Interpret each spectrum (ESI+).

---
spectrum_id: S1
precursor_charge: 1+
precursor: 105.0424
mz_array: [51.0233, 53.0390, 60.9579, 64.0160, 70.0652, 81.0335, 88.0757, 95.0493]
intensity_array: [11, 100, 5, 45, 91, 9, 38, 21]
Low-mass fragments fit 53.0390 C4H5+, 51.0233 C4H3+. Formula: undetermined. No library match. Elutes at 32.5 min.

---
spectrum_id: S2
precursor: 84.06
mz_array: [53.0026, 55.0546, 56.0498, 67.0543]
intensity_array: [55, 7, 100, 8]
Formula: undetermined. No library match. Elutes at 32.5 min.

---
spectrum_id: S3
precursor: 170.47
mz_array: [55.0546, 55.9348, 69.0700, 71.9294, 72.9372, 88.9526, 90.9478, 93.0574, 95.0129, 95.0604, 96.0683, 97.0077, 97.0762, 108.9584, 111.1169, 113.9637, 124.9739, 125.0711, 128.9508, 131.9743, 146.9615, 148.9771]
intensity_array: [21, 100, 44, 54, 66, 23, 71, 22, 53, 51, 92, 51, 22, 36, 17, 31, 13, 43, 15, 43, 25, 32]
Formula: undetermined. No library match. Elutes at 32.5 min.

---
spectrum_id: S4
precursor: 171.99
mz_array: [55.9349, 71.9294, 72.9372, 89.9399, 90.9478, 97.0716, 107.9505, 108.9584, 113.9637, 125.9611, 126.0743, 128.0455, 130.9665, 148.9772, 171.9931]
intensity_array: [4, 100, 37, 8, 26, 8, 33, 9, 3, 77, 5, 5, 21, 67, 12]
Likely inorganic or metal-containing ion. Elutes at 32.5 min.

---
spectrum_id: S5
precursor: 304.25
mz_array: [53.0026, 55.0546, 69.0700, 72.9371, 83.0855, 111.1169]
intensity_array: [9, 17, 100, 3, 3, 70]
Low-mass fragments fit 111.1169 C8H15+, 69.0700 C5H9+, 55.0546 C4H7+. Formula: undetermined. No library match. Elutes at 32.6 min.

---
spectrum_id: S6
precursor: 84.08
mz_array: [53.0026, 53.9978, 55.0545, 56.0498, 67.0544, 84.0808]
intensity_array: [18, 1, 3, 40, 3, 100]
Low-mass fragments fit 67.0544 C5H7+, 56.0498 C3H6N+, 55.0545 C4H7+. Formula: undetermined. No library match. Elutes at 32.6 min.

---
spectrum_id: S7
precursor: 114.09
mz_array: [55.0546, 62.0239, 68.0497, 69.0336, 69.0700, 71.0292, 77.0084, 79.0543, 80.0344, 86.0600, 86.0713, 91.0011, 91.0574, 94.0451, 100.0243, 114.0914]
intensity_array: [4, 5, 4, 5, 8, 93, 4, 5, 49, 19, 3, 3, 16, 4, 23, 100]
Low-mass fragments fit 86.0600 C4H8NO+, 69.0700 C5H9+. Formula: undetermined. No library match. Elutes at 32.6 min.

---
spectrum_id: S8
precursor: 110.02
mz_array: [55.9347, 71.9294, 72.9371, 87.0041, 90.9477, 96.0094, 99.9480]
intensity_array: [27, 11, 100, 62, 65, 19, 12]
Likely inorganic or metal-containing ion. Elutes at 32.6 min.

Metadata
Mass spectrometer: Q Exactive
Run details: method: MS/MS fragmentation, positive mode; run type: standard; material: metabolite standard mixture 2 (amino acids, organic acids, sugars, lactones, carnitine, choline)
Dataset: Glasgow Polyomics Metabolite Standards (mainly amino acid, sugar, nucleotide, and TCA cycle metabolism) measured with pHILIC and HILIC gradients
